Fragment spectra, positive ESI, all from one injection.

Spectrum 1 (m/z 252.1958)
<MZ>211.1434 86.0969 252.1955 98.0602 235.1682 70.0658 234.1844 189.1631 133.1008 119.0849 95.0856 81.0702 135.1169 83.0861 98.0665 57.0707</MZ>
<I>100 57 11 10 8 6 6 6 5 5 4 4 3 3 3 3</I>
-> Composition C15H26NO2+; not identified further. Much of the strong signal is not assigned to this ion. Observed at 3875 s.

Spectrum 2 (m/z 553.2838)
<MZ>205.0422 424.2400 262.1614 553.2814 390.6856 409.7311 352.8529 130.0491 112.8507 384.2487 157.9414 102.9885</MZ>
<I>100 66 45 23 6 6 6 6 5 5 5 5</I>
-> Precursor loses C5H7NO3 to 424.2400. Fragments with one fitting formula: 130.0491 C5H8NO3+. Observed at 3878 s.

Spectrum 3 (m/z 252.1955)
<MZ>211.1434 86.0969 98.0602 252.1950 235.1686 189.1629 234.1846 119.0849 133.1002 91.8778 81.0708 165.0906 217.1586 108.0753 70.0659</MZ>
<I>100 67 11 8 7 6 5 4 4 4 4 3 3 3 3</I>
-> Composition C15H26NO2+; not identified further. Much of the strong signal is not assigned to this ion. Observed at 3877 s.

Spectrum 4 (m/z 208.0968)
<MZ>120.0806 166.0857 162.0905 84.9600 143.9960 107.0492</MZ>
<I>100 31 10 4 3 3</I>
<label>"C8H10N+" "C9H12NO2+" "C10H12NO+" "" "" ""</label>
-> Tentatively N-acetylphenylalanine, CC(=O)NC(Cc1ccccc1)C(=O)O (C11H13NO3, [M+H]+). Class: Carboxylic acids and derivatives. Observed at 3868 s.
Candidates for C11H13NO3 [M+H]+, with the chance of each: N-acetylphenylalanine, CC(=O)NC(Cc1ccccc1)C(=O)O, p=0.61; not listed, p=0.39

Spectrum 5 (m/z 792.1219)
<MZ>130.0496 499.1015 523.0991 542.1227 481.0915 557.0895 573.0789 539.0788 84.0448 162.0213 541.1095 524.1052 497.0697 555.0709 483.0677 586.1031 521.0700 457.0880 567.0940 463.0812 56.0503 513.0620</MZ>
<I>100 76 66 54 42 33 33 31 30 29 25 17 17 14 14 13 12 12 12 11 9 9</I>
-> Fragments with one fitting formula: 130.0496 C5H8NO3+, 84.0448 C4H6NO+, 56.0503 C3H6N+. Observed at 3873 s.

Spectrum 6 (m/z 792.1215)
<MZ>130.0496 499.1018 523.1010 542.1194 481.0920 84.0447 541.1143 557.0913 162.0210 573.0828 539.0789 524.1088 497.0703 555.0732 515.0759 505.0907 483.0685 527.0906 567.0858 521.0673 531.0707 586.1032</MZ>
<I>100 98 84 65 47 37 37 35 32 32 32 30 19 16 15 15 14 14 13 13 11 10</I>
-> Fragments with one fitting formula: 130.0496 C5H8NO3+, 84.0447 C4H6NO+. Observed at 3877 s.

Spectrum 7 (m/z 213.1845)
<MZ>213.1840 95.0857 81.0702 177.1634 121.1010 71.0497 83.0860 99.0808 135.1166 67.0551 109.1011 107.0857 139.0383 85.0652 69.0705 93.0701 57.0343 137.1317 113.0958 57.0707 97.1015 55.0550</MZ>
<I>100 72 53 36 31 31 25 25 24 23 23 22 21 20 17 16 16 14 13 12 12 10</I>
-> Precursor loses 2 H2O to 177.1634. Fragments with one fitting formula: 137.1317 C10H17+, 109.1011 C8H13+, 99.0808 C6H11O+, 97.1015 C7H13+, 95.0857 C7H11+, 85.0652 C5H9O+, 83.0860 C6H11+, 81.0702 C6H9+, 71.0497 C4H7O+, 69.0705 C5H9+, 67.0551 C5H7+, 57.0707 C4H9+, 57.0343 C3H5O+, 55.0550 C4H7+. Observed at 3868 s.

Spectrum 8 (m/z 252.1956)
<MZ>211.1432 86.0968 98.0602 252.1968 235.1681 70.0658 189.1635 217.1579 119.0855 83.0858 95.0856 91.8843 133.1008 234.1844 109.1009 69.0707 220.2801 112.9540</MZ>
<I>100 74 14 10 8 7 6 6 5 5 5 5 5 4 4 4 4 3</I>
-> Composition C15H26NO2+; not identified further. Much of the strong signal is not assigned to this ion. Observed at 3871 s.

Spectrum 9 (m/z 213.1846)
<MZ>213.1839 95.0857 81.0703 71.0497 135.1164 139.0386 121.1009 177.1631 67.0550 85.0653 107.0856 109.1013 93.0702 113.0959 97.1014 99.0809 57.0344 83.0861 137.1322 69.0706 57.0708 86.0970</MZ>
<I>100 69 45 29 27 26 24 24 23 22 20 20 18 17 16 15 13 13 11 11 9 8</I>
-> Precursor loses 2 H2O to 177.1631. Fragments with one fitting formula: 137.1322 C10H17+, 109.1013 C8H13+, 99.0809 C6H11O+, 97.1014 C7H13+, 95.0857 C7H11+, 85.0653 C5H9O+, 83.0861 C6H11+, 81.0703 C6H9+, 71.0497 C4H7O+, 69.0706 C5H9+, 67.0550 C5H7+, 57.0708 C4H9+, 57.0344 C3H5O+. Observed at 3874 s.

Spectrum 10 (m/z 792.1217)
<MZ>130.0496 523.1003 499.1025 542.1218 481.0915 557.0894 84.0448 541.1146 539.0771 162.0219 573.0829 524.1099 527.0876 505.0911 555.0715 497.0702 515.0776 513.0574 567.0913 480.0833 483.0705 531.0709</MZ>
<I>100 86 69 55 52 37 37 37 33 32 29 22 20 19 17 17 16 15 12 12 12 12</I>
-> Fragments with one fitting formula: 130.0496 C5H8NO3+, 84.0448 C4H6NO+. Observed at 3876 s.

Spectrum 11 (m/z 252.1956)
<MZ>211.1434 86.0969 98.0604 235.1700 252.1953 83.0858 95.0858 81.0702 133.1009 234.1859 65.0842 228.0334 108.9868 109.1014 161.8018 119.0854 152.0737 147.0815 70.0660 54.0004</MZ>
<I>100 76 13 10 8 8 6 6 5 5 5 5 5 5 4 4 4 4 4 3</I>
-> Composition C15H26NO2+; not identified further. Much of the strong signal is not assigned to this ion. Observed at 3874 s.

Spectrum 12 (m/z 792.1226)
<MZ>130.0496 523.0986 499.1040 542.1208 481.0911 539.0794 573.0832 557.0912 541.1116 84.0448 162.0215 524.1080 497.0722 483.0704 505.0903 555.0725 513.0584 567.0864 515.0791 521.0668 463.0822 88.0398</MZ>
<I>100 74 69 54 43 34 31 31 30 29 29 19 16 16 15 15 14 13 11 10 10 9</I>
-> Fragments with one fitting formula: 130.0496 C5H8NO3+, 88.0398 C3H6NO2+, 84.0448 C4H6NO+. Observed at 3875 s.

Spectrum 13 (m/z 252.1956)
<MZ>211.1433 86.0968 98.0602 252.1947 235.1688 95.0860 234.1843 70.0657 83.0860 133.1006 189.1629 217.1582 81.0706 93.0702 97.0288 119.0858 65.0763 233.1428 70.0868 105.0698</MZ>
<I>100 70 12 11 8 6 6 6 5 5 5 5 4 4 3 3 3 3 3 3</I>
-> Composition C15H26NO2+; not identified further. Much of the strong signal is not assigned to this ion. Observed at 3869 s.

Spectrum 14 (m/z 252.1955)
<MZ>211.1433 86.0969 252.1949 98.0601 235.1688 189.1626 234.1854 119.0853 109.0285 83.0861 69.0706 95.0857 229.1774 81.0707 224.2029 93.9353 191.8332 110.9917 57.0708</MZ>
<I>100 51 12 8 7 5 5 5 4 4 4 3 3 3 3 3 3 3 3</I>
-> Composition C15H26NO2+; not identified further. Much of the strong signal is not assigned to this ion. Observed at 3872 s.

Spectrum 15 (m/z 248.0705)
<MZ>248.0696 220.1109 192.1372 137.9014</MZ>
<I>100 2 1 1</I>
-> Ion formula probably C16H10NO2+. Observed at 3869 s.

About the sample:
Organism or sample type: Streptomyces coelicolor
MS platform: Diones UltiMate 3000
Preparation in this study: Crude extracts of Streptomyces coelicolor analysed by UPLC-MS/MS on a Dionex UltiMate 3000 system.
Dataset: Streptomyces data August 2019
MassIVE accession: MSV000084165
